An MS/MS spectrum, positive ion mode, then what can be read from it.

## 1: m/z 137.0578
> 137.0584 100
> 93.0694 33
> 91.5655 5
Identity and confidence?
Ion formula probably C6H10NaO2+. Another ion of the same compound would help confirm this. It comes off at 218 s.

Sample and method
Organism or sample type: Homo sapiens
MS platform: maXis
Study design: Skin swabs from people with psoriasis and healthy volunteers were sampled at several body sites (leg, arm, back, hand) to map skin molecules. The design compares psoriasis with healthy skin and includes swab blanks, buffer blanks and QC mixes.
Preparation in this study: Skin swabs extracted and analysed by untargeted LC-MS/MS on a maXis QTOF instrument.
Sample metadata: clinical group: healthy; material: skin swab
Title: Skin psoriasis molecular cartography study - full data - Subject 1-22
Tags: Skin, Psoriasis
